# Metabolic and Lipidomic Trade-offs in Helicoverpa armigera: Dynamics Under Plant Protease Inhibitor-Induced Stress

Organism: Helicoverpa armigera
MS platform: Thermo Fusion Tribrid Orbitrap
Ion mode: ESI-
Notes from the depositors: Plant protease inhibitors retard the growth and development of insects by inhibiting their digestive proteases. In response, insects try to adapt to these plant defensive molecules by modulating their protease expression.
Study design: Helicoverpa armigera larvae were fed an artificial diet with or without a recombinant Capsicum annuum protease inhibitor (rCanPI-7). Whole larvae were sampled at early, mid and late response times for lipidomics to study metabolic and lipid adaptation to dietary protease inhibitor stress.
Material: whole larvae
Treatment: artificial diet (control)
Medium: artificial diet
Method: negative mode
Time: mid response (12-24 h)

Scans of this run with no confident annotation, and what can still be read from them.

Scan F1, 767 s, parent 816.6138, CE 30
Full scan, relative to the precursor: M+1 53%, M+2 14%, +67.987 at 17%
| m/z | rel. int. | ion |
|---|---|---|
| 112.9851 | 2 |  |
| 148.8146 | 3 |  |
| 148.8226 | 5 |  |
| 148.8315 | 8 |  |
| 148.8408 | 5 |  |
| 148.8490 | 3 |  |
| 148.8576 | 2 |  |
| 245.8558 | 2 |  |
| 259.3025 | 2 |  |
| 279.2331 | 100 | C18H31O2- |
| 311.2953 | 2 |  |
| 335.6529 | 2 |  |
| 338.9378 | 2 |  |
| 423.0991 | 2 |  |
| 476.3524 | 2 |  |
| 494.3607 | 9 | C25H53NO6P- |
| 756.5987 | 12 |  |
Best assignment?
Tentatively the lipid PC O-36:2 (C44H86NO7P, [M+HCOO]-). Confidence 0.55.

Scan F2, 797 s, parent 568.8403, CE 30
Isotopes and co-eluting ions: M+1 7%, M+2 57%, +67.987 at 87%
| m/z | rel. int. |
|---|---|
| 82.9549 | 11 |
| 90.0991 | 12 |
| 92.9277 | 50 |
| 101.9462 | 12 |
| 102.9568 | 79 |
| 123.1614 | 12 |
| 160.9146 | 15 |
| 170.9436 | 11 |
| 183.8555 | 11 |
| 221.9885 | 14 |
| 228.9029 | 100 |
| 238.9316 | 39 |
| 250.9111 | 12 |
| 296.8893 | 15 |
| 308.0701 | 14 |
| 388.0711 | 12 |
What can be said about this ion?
Reads as inorganic or metal-containing ion. Confidence 0.80.

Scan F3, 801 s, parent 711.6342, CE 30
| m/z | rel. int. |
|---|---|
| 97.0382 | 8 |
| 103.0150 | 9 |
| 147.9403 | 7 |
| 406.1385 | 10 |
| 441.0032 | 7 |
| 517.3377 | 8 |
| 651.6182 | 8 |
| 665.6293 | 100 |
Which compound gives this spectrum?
Tentative composition C43H84NO6-. Class: Sphingolipids. The selected precursor is its M+1 isotope peak. Confidence 0.87.

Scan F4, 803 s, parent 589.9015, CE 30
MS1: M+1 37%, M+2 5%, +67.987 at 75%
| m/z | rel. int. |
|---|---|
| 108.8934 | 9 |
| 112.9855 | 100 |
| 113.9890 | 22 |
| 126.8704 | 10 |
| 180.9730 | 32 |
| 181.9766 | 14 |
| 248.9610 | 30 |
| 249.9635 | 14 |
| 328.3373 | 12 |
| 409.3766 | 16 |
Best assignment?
Reads as inorganic or metal-containing ion. Confidence 0.80.

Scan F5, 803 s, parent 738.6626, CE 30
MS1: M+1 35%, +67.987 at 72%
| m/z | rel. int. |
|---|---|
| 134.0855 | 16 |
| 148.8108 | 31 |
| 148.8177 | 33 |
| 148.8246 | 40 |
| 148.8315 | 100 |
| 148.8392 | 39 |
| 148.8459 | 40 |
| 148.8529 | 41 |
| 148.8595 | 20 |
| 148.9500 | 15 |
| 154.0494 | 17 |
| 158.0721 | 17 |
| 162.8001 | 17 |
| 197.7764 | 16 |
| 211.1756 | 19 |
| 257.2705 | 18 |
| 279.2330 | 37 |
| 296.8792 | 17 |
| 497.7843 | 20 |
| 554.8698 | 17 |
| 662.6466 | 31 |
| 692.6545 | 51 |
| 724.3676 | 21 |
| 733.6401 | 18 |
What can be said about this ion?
Tentative composition C45H88NO6-. Much of the strong signal is not assigned to this ion.

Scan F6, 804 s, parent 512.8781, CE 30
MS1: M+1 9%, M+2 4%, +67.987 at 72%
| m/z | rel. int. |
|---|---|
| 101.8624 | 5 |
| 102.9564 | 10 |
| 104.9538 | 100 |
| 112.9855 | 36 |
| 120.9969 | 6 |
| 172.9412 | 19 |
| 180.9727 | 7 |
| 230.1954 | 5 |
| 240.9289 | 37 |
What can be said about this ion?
Reads as inorganic or metal-containing ion. Confidence 0.80.

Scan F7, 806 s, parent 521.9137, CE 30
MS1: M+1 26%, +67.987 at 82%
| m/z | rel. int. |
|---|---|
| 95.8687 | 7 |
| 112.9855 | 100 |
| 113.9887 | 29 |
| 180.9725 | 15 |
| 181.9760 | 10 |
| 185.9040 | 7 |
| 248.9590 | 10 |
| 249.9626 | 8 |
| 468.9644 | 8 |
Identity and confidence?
Reads as inorganic or metal-containing ion. Confidence 0.80.

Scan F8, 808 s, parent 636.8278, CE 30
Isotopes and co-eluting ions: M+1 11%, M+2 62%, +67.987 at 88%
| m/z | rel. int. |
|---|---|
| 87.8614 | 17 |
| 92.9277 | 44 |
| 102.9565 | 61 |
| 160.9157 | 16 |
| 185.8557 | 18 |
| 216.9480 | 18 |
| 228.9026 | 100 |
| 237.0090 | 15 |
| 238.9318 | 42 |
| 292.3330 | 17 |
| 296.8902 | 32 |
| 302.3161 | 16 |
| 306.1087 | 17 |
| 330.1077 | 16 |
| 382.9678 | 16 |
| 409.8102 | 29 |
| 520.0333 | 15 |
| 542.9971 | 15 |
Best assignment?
Reads as inorganic or metal-containing ion. Confidence 0.65.

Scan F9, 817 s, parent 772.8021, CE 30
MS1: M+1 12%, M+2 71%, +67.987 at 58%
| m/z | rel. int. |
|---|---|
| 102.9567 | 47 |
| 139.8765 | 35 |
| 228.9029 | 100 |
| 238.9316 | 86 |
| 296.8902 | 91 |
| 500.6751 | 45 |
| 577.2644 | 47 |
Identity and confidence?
Likely salt cluster ion: C10H10O20Cl2Na11-. Confidence 0.85.

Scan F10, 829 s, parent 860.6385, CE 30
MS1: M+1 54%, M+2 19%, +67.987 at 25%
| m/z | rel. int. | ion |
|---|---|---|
| 88.8848 | 2 |  |
| 89.0752 | 3 |  |
| 110.9469 | 2 |  |
| 168.0431 | 3 |  |
| 179.8414 | 2 |  |
| 182.1034 | 2 |  |
| 235.1614 | 2 |  |
| 248.9607 | 5 |  |
| 269.7749 | 2 |  |
| 280.2358 | 2 |  |
| 281.2487 | 100 | C18H33O2- |
| 283.2643 | 4 | C18H35O2- |
| 309.2799 | 3 |  |
| 311.2956 | 37 | C20H39O2- |
| 316.9486 | 2 |  |
| 379.7188 | 2 |  |
| 451.0957 | 2 |  |
| 536.3760 | 4 |  |
| 800.6252 | 5 |  |
| 854.6560 | 3 |  |
What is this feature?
Tentatively the lipid PC 38:1 (C46H90NO8P, [M+HCOO]-). Confidence 0.51.

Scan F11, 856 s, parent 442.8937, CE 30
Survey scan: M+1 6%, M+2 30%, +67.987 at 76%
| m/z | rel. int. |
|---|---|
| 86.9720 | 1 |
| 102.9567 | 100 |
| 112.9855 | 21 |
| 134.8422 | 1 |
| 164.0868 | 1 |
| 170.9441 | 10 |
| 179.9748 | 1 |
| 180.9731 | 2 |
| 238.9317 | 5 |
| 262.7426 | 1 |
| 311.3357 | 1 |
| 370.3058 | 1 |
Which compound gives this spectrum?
Reads as inorganic or metal-containing ion. Confidence 0.80.

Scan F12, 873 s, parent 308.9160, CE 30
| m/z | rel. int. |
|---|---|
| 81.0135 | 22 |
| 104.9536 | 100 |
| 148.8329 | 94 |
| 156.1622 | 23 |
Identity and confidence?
Reads as inorganic or metal-containing ion. Confidence 0.65. The spectrum may be mixed.

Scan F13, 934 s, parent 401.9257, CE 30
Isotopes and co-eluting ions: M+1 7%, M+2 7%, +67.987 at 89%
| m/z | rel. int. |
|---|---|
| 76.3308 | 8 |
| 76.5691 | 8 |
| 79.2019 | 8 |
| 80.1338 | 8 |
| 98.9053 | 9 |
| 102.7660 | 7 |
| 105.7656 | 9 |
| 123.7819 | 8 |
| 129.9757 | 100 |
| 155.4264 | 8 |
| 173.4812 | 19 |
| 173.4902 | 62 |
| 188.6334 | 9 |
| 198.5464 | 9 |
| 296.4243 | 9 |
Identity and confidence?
Reads as inorganic or metal-containing ion. A better scan would help confirm this. Confidence 0.78.

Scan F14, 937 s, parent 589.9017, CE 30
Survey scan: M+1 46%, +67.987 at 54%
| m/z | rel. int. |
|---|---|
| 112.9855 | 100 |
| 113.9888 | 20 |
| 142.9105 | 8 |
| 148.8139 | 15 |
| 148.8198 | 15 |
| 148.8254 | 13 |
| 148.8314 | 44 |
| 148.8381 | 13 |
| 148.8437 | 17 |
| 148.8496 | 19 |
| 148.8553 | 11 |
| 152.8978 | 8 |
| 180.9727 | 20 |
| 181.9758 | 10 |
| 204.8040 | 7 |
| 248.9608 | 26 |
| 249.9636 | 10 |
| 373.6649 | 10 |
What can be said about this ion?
Reads as inorganic or metal-containing ion. Confidence 0.80.

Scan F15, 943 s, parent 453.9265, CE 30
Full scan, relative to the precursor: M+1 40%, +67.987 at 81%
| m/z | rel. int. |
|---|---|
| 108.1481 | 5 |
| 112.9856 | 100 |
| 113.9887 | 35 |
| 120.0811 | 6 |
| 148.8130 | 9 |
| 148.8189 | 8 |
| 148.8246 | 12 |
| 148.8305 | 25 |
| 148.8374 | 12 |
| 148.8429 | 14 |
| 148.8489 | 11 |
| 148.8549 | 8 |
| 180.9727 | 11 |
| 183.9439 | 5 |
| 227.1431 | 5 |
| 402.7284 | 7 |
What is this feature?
Reads as inorganic or metal-containing ion. Confidence 0.80.

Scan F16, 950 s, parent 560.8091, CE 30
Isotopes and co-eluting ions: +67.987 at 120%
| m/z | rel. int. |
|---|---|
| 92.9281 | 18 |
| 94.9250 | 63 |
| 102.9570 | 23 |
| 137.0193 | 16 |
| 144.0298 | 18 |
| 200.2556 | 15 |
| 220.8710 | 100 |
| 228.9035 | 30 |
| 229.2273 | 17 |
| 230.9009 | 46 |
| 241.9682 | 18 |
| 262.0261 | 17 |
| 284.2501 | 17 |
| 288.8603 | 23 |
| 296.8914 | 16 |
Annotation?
Reads as inorganic or metal-containing ion. Confidence 0.80.

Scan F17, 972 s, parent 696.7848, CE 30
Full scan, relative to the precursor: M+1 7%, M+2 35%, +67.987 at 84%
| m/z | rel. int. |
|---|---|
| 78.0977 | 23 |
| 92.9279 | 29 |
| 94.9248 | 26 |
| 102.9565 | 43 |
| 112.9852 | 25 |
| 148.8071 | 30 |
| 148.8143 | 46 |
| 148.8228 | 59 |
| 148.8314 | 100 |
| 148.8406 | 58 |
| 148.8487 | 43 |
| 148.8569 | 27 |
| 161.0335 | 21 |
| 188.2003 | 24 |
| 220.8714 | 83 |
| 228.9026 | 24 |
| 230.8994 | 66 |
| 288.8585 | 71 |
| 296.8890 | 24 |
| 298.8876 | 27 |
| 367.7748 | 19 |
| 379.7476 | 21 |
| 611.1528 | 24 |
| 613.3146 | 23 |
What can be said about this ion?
Reads as inorganic or metal-containing ion. Confidence 0.80.

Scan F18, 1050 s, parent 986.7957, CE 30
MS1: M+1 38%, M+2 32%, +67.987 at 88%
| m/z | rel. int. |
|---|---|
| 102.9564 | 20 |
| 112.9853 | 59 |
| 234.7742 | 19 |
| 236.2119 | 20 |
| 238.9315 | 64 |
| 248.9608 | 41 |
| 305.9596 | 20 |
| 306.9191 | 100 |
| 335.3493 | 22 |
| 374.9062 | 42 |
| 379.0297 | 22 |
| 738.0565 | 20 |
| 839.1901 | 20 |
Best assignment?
Likely salt cluster ion: C14H14O28ClNa14-. A better scan would help confirm this. Confidence 0.77.

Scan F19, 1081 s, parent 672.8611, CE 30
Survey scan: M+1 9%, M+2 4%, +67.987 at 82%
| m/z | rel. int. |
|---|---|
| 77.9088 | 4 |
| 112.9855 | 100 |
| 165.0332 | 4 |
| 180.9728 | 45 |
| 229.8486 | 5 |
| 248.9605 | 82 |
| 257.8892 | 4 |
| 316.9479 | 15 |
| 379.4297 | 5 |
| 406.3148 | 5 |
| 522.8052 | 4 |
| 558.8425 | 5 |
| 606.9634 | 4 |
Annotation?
Reads as inorganic or metal-containing ion. Confidence 0.80.
